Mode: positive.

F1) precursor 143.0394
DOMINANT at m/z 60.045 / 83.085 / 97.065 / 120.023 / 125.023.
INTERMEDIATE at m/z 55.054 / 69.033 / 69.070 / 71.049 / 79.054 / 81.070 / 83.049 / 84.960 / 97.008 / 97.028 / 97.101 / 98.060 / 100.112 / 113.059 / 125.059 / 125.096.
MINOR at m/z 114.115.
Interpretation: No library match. Formula: undetermined. Small ions: 98.060 C5H8NO+, 97.065 C6H9O+, 83.049 C5H7O+, 81.070 C6H9+, 79.054 C6H7+, 71.049 C4H7O+, 69.070 C5H9+, 69.033 C4H5O+. Eluted at 175 s.

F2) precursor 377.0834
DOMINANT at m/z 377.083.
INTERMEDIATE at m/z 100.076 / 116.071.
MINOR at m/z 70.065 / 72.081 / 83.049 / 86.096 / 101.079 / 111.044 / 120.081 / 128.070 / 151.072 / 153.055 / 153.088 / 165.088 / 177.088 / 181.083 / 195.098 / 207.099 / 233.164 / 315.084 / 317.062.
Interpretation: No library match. Formula: undetermined. Precursor loses C2H4O2 to 317.062. Small ions: 153.055 C8H9O3+, 128.070 C6H10NO2+, 120.081 C8H10N+, 116.071 C5H10NO2+, 111.044 C6H7O2+, 100.076 C5H10NO+, 86.096 C5H12N+, 83.049 C5H7O+, 72.081 C4H10N+, 70.065 C4H8N+. Possible markers: 120.081 (phenylalanine immonium), 86.096 (leucine or isoleucine immonium). Eluted at 177 s.

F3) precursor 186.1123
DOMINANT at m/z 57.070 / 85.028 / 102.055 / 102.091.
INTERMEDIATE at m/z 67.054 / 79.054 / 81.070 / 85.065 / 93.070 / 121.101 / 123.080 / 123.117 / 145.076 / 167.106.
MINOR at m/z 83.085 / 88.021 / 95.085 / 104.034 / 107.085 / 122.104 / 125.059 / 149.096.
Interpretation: C9H16NO3+; most likely C9H15NO3 as [M+H]+. No structure assigned. Confidence 0.82. Eluted at 179 s.
Candidates for C9H15NO3 [M+H]+, with the chance of each: CC(=O)CC(=O)NC(=O)CC(C)C (in silico), p=0.07 | 2-methyl-N-(3-oxobutanoyl)butanamide, CCC(C)C(=O)NC(=O)CC(C)=O, p=0.06 | N-(3-oxobutanoyl)pentanamide, CCCCC(=O)NC(=O)CC(C)=O, p=0.04 | other, p=0.83
Peak formulas, by exact mass: 57.070 C4H9+ | 67.054 C5H7+ | 79.054 C6H7+ | 81.070 C6H9+ | 83.085 C6H11+ | 85.028 C4H5O2+ | 85.065 C5H9O+ | 93.070 C7H9+ loss of C2H7NO3 | 95.085 C7H11+ loss of C2H5NO3 | 102.055 C4H8NO2+ loss of C5H8O | 102.091 C5H12NO+ loss of C4H4O2 | 104.034 C3H6NO3+ loss of C6H10 | 107.085 C8H11+ loss of CH5NO3 | 123.080 C8H11O+ loss of CH5NO2 | 125.059 C7H9O2+ loss of C2H7NO

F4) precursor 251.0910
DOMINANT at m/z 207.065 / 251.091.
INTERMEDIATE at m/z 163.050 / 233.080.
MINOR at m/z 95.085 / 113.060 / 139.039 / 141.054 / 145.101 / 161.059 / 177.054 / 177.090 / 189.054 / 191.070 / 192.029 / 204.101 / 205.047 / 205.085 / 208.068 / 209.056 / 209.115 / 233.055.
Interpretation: C13H15O5+; most likely C13H14O5 as [M+H]+. No structure assigned. Confidence 0.84. Eluted at 180 s.
Peak formulas, by exact mass: 95.085 C7H11+ | 141.054 C7H9O3+ | 161.059 C10H9O2+ loss of C3H6O3 | 177.090 C11H13O2+ loss of C2H2O3 | 189.054 C11H9O3+ loss of C2H6O2 | 191.070 C11H11O3+ loss of C2H4O2 | 205.085 C12H13O3+ loss of CH2O2 | 207.065 C11H11O4+ loss of C2H4O | 233.080 C13H13O4+ loss of H2O | 251.091 C13H15O5+ precursor

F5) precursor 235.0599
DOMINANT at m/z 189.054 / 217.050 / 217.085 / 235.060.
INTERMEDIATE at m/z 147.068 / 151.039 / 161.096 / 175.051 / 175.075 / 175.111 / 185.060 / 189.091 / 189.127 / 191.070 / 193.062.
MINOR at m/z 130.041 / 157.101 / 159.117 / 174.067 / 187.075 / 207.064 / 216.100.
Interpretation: C12H11O5+; most likely C12H10O5 as [M+H]+. No structure assigned. This scan alone may not settle the call. Confidence 0.75. Eluted at 180 s.
Peak formulas, by exact mass: 151.039 C8H7O3+ loss of C4H4O2 | 189.054 C11H9O3+ loss of CH2O2 | 191.070 C11H11O3+ loss of CO2 | 207.064 C11H11O4+ loss of CO | 217.050 C12H9O4+ loss of H2O | 235.060 C12H11O5+ precursor

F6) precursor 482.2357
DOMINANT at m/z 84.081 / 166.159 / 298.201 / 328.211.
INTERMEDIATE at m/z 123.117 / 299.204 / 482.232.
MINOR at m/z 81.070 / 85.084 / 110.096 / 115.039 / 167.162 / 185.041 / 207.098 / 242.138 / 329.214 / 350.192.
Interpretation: C22H37NNaO9+; most likely C22H37NO9 as [M+Na]+. No structure assigned. This ion alone may not settle the call. Confidence 0.79. Eluted at 181 s.
Peak formulas, by exact mass: 84.081 C5H10N+ | 110.096 C7H12N+ | 123.117 C9H15+ | 166.159 C11H20N+ | 298.201 C16H28NO4+ | 328.211 C17H30NO5+ | 482.232 C22H37NNaO9+ precursor

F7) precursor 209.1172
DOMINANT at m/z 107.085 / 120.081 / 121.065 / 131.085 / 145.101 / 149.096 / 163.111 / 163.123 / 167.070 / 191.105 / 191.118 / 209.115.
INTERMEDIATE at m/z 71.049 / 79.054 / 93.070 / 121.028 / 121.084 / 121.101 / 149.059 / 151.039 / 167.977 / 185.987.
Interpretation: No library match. Formula: undetermined. Precursor loses C3H6 to 167.070, CH2O2 to 163.111, C2H4O2 to 149.096, CH2O2 + H2O to 145.101. Small ions: 163.123 C10H15N2+, 149.096 C10H13O+, 145.101 C11H13+, 131.085 C10H11+, 121.101 C9H13+, 121.065 C8H9O+, 107.085 C8H11+, 93.070 C7H9+, 79.054 C6H7+, 71.049 C4H7O+. Eluted at 181 s.

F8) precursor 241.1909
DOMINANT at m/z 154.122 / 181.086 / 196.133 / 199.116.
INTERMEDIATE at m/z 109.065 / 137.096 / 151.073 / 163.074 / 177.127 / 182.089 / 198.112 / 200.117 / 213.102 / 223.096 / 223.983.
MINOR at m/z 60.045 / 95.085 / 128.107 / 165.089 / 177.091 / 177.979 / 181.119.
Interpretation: C13H25N2O2+; most likely C13H21NO2 as [M+NH4]+. No structure assigned. Some main peaks are unassigned, so the spectrum may be mixed. Eluted at 181 s.

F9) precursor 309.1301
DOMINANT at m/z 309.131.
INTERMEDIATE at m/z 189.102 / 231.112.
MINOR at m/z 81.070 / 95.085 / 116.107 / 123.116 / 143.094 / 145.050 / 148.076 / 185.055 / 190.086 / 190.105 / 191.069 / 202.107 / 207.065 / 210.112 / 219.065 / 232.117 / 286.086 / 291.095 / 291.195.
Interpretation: Best ion formula, uncertain: C14H22NaO6+. This scan alone may not settle the call. Eluted at 182 s.

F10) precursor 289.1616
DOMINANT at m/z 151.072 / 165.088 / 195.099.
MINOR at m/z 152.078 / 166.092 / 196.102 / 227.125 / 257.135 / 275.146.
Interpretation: Tentatively COCN(CO)c1nc(N)nc(N(COC)COC)n1 (C10H20N6O4, [M+H]+). Likely class: Organooxygen compounds. Confidence 0.50. Eluted at 183 s.
Candidates for C10H20N6O4 [M+H]+, with the chance of each: COCN(CO)c1nc(N)nc(N(COC)COC)n1, p=0.50 | COCNc1nc(NCOC)nc(N(CO)COC)n1, p=0.13 | other, p=0.37
Peak formulas, by exact mass: 195.099 C7H11N6O+ loss of C3H10O3 | 227.125 C8H15N6O2+ loss of C2H6O2 | 257.135 C9H17N6O3+ loss of CH4O

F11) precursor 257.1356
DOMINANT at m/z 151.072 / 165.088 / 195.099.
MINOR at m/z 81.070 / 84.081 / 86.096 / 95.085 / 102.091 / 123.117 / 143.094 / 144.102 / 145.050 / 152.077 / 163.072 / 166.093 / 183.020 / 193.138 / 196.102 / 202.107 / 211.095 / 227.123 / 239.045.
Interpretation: Best ion formula, uncertain: C9H17N6O3+. Confidence 0.64. Eluted at 183 s.
Candidates for C9H16N6O3 [M+H]+, with the chance of each: COCNc1nc(NCC=O)nc(NCOC)n1, p=0.11 | N-[4,6-bis(methoxymethylamino)-1,3,5-triazin-2-yl]acetamide, COCNc1nc(NCOC)nc(NC(C)=O)n1, p=0.05 | other, p=0.84
Peak formulas, by exact mass: 102.091 C5H12NO+ | 163.072 C6H7N6+ loss of C3H10O3 | 165.088 C6H9N6+ loss of C3H8O3 | 195.099 C7H11N6O+ loss of C2H6O2

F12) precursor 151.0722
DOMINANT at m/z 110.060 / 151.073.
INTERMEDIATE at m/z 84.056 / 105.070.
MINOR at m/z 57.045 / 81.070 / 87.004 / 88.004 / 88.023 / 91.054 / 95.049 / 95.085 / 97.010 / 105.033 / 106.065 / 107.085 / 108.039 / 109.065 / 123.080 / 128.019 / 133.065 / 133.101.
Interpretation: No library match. Formula: undetermined. Small ions: 110.060 C6H8NO+, 109.065 C7H9O+, 106.065 C7H8N+, 95.085 C7H11+, 95.049 C6H7O+, 84.056 C3H6N3+, 81.070 C6H9+, 57.045 C2H5N2+. Eluted at 185 s.

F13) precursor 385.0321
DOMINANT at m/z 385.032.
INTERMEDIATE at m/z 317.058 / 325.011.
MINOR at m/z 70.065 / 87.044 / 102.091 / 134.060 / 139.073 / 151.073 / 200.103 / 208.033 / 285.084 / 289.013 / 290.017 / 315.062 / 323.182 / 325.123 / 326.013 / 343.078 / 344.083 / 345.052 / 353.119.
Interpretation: Best ion formula, uncertain: C14H16Cl2N2NaO5+. This ion alone may not settle the call. Confidence 0.73. Eluted at 185 s.
Peak formulas, by exact mass: 87.044 C4H7O2+ | 102.091 C5H12NO+ | 134.060 C8H8NO+ | 139.073 C6H12NaO2+ | 151.073 C7H12NaO2+ | 289.013 C11H11Cl2N2O3+ loss of C3H5NaO2 | 325.011 C12H12Cl2N2NaO3+ loss of C2H4O2 | 385.032 C14H16Cl2N2NaO5+ precursor

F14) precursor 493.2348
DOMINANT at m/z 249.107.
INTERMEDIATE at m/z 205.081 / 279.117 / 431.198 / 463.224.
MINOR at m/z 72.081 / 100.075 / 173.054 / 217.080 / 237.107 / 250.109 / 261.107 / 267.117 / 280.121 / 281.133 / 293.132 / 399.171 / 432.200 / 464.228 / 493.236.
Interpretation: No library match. Formula: undetermined. Precursor loses CH2O to 463.224. Small ions: 72.081 C4H10N+. Eluted at 186 s.

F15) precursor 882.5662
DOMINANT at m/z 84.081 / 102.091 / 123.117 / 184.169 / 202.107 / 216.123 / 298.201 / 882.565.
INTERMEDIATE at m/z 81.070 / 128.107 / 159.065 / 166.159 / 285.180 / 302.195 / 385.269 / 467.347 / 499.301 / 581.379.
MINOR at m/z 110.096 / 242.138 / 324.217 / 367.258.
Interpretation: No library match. Formula: undetermined. Small ions: 166.159 C11H20N+, 159.065 C7H11O4+, 128.107 C7H14NO+, 123.117 C9H15+, 110.096 C7H12N+, 102.091 C5H12NO+, 84.081 C5H10N+, 81.070 C6H9+. Possible markers: 84.081 (lysine or pipecolate immonium). Eluted at 186 s.

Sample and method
Sample origin: Alternaria
Mass spectrometer: Q Exactive
Time: 3 weeks
Method: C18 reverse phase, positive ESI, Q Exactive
Extract: ethyl acetate
Material: fungal culture extract
Title: Chemical and Genetic Fungal Diversity
Repository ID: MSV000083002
